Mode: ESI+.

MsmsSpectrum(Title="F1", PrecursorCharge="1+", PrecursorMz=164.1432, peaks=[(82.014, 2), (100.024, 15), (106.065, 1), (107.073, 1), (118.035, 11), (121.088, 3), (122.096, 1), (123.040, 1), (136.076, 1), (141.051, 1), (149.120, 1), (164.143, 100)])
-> Tentative composition C11H18N+. The call may need more than this one scan. Retention time: 396 s.

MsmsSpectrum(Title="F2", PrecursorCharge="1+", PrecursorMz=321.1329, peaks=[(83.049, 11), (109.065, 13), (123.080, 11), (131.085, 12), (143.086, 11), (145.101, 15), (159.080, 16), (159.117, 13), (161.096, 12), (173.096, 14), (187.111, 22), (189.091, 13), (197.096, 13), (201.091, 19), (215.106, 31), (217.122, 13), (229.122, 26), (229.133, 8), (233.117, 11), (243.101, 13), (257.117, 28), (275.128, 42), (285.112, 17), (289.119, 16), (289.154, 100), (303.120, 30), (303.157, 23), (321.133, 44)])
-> Mass differences fit 2 H2O to 285.112, CH2O2 to 275.128, CH2O2 + H2O to 257.117, C6H10O5 to 159.080. Fragment formulas: 275.128 C16H19O4+, 257.117 C16H17O3+, 229.122 C15H17O2+, 215.106 C14H15O2+, 201.091 C13H13O2+, 187.111 C13H15O+. The ion is C17H21O6+. (p = 0.99). Retention time: 416 s.

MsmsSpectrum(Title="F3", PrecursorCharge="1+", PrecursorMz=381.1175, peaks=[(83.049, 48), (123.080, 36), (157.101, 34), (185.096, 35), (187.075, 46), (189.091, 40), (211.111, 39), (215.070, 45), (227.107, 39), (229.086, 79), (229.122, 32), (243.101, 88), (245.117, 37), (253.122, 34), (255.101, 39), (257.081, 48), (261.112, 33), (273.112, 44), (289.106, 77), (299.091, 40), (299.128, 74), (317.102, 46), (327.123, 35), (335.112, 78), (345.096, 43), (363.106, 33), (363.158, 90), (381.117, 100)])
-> Mass differences fit 2 H2O to 345.096, CH2O2 to 335.112, CH2O2 + H2O to 317.102. Fragment formulas: 243.101 C15H15O3+, 229.086 C14H13O3+. Tentative composition C18H21O9+. (p = 0.84). Retention time: 352 s.

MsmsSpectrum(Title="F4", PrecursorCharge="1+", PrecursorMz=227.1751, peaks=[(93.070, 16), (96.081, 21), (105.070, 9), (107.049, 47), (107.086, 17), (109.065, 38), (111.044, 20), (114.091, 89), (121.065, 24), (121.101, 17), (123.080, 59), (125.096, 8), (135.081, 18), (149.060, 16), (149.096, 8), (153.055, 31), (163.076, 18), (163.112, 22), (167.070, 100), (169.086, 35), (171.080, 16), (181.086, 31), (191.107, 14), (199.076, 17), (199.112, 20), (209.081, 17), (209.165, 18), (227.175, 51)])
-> Mass differences fit H2O to 209.165. Tentative composition C12H23N2O2+. This ion alone may not settle the call. (p = 0.89). Retention time: 373 s.

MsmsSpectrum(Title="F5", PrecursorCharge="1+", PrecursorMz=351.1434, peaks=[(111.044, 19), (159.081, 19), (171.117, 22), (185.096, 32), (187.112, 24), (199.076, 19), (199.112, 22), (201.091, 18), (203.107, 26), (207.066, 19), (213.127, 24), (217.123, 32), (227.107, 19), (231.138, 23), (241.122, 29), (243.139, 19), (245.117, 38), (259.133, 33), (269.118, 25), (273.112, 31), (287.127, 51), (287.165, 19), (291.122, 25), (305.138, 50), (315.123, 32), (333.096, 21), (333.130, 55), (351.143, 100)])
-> Mass differences fit 2 H2O to 315.123, CH2O2 to 305.138, C2H4O2 to 291.122, CH2O2 + H2O to 287.127. Main product ions: 305.138 C17H21O5+, 287.127 C17H19O4+, 245.117 C15H17O3+. Likely formula C18H22O7 ([M+H]+, ion C18H23O7+). (p = 0.92). Retention time: 426 s.
Possible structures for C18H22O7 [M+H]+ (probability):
  CCc1oc(=O)cc2c1CC1OC(=O)C3(C)C(O)C(O)C(O)C2(C)C13: 0.07
  CC1C(=O)OC2CC34C5CC(C(C)(C)C)C3C(=O)OC4(C(=O)O5)C21O: 0.07
  CC(C)C1OC(=O)C2=C1C(O)C1OC(=O)C3(C)C(O)C4OC4C2(C)C13: 0.04
  CC(C)c1oc(=O)cc2c1C(O)C1OC(=O)C3CC(O)C(O)C2(C)C31: 0.04
  something else: 0.78

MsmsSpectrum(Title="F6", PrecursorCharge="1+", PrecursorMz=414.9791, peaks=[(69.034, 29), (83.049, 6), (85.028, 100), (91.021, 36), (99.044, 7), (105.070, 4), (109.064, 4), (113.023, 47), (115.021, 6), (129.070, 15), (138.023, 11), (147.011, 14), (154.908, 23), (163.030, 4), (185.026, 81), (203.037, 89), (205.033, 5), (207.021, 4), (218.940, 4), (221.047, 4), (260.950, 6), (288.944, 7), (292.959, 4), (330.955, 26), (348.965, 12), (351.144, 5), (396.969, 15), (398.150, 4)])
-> Mass differences fit H2O to 396.969. Small ions: 113.023 C5H5O3+, 85.028 C4H5O2+, 69.034 C4H5O+. Tentative formulas, best first: C15H11O10S2+ (score 0.08, explains 81%). Retention time: 398 s.

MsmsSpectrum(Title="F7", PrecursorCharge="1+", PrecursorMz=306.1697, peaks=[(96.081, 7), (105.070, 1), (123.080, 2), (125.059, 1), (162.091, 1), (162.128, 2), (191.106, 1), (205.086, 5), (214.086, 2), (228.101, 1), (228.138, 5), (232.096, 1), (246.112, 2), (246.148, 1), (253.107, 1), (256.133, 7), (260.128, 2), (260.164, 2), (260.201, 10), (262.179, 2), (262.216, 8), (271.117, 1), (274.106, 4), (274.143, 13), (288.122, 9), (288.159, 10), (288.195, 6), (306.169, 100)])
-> Mass differences fit H2O to 288.159, CH4O to 274.143, CH2O2 to 260.164, C2H6O to 260.128. Fragment formulas: 288.159 C17H22NO3+, 274.143 C16H20NO3+, 256.133 C16H18NO2+. Likely formula C17H23NO4 ([M+H]+, ion C17H24NO4+). (p = 0.81). Retention time: 348 s.

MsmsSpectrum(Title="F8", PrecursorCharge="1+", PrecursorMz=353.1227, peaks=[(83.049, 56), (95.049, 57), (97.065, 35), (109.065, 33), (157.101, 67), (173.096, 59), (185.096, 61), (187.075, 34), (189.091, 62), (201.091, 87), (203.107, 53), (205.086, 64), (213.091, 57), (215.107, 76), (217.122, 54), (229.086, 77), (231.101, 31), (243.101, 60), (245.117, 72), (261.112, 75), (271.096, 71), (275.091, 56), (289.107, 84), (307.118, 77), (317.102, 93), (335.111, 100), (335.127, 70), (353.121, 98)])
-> Mass differences fit 2 H2O to 317.102, CH2O2 to 307.118, CH2O2 + H2O to 289.107. Assigned ions: 317.102 C17H17O6+, 307.118 C16H19O6+, 289.107 C16H17O5+, 229.086 C14H13O3+, 215.107 C14H15O2+, 201.091 C13H13O2+. Likely formula C17H20O8 ([M+H]+, ion C17H21O8+). (p = 0.82). Retention time: 359 s.

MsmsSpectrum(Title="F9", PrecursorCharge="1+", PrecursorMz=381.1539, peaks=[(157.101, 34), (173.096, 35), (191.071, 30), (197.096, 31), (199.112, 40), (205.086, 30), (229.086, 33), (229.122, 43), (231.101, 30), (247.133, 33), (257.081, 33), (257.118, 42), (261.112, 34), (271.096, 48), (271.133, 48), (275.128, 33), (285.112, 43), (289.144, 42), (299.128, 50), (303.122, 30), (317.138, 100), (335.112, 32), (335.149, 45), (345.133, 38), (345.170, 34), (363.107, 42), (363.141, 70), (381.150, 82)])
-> Mass differences fit 2 H2O to 345.133, CH2O2 to 335.149, C2H6O to 335.112, CH2O2 + H2O to 317.138. Small ions: 157.101 C12H13+. Retention time: 405 s.

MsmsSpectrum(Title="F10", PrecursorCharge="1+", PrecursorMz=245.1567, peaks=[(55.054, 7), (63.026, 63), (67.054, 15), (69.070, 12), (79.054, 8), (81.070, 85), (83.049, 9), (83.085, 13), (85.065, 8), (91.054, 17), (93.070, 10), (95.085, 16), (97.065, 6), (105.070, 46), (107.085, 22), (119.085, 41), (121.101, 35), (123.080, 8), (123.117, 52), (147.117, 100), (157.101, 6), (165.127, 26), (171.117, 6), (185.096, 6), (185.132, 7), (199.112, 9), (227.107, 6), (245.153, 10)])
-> Tentative formulas, best first: C13H25O2S+ (score 0.88, explains 97%). Under C13H25O2S+: fragments: 147.117 C11H15+, 123.117 C9H15+, 81.070 C6H9+, 63.026 C2H7S+. Retention time: 411 s.

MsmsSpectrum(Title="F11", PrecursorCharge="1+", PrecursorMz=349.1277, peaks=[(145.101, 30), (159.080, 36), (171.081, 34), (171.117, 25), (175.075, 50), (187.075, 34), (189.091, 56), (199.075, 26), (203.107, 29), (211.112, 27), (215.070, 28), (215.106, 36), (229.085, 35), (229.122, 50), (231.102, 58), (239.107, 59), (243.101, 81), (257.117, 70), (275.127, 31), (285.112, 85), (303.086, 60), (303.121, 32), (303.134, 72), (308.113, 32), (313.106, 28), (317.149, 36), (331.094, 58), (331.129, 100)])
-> Mass differences fit C2H6O to 303.086, CH2O2 + H2O to 285.112, C2H2O3 to 275.127, C6H10O5 to 187.075. Fragments: 303.086 C16H15O6+, 285.112 C17H17O4+, 257.117 C16H17O3+, 243.101 C15H15O3+. Tentative composition C18H21O7+. (p = 0.76). Retention time: 353 s.

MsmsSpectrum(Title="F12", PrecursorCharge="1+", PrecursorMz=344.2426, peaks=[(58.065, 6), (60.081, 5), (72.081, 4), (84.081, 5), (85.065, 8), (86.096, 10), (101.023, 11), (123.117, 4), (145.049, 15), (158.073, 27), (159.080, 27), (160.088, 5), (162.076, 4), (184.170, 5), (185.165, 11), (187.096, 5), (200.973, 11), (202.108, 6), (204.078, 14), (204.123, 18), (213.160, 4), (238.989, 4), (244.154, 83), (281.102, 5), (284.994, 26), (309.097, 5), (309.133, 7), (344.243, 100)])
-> Fragment formulas: 244.154 C12H22NO4+, 204.123 C9H18NO4+, 159.080 C11H11O+. Tentative composition C18H34NO5+. (p = 0.65). Retention time: 395 s.

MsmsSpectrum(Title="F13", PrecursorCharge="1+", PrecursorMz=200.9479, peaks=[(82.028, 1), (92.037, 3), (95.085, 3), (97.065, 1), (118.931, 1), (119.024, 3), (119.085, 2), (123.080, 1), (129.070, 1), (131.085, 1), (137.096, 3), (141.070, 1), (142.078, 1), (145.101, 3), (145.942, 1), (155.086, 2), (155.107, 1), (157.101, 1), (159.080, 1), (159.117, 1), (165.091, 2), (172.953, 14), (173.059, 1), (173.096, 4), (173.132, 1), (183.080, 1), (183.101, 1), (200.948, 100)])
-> Mass differences fit CO to 172.953. Retention time: 425 s.

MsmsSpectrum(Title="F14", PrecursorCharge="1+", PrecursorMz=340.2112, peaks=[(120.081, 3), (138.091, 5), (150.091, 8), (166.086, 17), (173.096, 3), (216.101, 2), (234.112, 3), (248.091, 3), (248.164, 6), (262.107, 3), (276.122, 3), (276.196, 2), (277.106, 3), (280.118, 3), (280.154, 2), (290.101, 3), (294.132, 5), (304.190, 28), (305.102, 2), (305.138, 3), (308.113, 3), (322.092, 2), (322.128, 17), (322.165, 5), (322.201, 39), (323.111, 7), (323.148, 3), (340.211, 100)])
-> Mass differences fit H2O to 322.201, 2 H2O to 304.190. Assigned ions: 322.201 C18H28NO4+, 304.190 C18H26NO3+, 166.086 C9H12NO2+, 150.091 C9H12NO+. Tentative composition C18H30NO5+. (p = 0.84). Retention time: 384 s.

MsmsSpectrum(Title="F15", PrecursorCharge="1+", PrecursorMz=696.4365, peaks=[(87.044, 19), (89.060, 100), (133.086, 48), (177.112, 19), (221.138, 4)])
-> Fragment formulas: 177.112 C8H17O4+, 133.086 C6H13O3+, 89.060 C4H9O2+. Likely HO-PEG15-OH, OCCOCCOCCOCCOCCOCCOCCOCCOCCOCCOCCOCCOCCOCCOCCO (C30H62O16, [M+NH4]+). Likely class: Organooxygen compounds. (p = 0.88). Retention time: 391 s.
Possible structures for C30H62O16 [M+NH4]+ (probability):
  HO-PEG15-OH, OCCOCCOCCOCCOCCOCCOCCOCCOCCOCCOCCOCCOCCOCCOCCO: 0.88
  something else: 0.12

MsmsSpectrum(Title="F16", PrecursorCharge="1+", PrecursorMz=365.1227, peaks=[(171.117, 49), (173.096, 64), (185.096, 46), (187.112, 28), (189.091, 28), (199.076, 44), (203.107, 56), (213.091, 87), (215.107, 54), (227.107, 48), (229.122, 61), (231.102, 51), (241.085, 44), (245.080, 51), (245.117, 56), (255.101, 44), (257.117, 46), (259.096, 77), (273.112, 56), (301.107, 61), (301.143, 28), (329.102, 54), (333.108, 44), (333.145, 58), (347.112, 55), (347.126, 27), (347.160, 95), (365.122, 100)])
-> Mass differences fit H2O to 347.112, 2 H2O to 329.102, CH2O2 + H2O to 301.107, C6H8O6 to 189.091. Peaks explained: 259.096 C15H15O4+, 213.091 C14H13O2+. Likely formula C18H20O8 ([M+H]+, ion C18H21O8+). (p = 0.84). Retention time: 359 s.

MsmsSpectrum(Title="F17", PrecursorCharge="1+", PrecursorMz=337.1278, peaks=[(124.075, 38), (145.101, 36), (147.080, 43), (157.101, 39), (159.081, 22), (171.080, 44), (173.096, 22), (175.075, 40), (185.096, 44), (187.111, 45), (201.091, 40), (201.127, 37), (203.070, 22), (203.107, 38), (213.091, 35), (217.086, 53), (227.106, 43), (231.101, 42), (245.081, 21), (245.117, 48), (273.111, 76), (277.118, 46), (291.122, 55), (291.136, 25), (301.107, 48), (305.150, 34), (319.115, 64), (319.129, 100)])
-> Mass differences fit 2 H2O to 301.107, CH2O2 to 291.122, C6H10O5 to 175.075. Fragments: 301.107 C17H17O5+, 291.122 C16H19O5+, 245.117 C15H17O3+, 217.086 C13H13O3+. The ion is C17H21O7+. (p = 0.99). Retention time: 358 s.

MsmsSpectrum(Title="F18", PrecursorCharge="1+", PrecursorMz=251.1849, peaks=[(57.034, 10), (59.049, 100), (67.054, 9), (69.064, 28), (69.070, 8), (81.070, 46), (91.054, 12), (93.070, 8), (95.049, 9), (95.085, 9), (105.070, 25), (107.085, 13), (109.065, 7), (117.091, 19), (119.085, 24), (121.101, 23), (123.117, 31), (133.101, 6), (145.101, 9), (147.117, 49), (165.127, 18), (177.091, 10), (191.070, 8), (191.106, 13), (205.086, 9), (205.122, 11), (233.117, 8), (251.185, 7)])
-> Main product ions: 147.117 C11H15+, 81.070 C6H9+, 59.049 C3H7O+. Likely formula C12H26O5 ([M+H]+, ion C12H27O5+). (p = 0.80). Retention time: 411 s.
Possible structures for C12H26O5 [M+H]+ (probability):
  Tetrapropylene glycol, CC(O)COC(C)COC(C)COC(C)CO: 0.29
  CC(O)COC(C)COCC(C)OCC(C)O: 0.08
  2-butyl-4-(2-hydroxypropoxy)pentane-1,2,5-triol, CCCCC(O)(CO)CC(CO)OCC(C)O: 0.04
  something else: 0.59

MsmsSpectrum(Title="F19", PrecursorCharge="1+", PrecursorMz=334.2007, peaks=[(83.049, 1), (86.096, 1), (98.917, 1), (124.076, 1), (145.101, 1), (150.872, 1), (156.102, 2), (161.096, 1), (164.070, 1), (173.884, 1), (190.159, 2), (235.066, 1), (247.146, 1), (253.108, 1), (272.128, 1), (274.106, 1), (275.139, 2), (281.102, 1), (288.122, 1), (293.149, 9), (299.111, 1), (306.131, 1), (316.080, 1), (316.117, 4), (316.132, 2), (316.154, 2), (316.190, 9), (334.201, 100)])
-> Mass differences fit H2O to 316.190. Fragments: 316.190 C19H26NO3+, 190.159 C13H20N+, 156.102 C8H14NO2+, 124.076 C7H10NO+. Tentative composition C19H28NO4+. Retention time: 367 s.

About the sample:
Listed for the study as a whole: Synechococcus, environmental samples
Mass spectrometer: Q Exactive
Preparation in this study: Positive mode LC-MS/MS on a Q Exactive; marine dissolved organic matter and algal extracts.
Method: positive mode MS/MS, Q Exactive
Title: DOM Interlab-LCMS 2021 - lab22
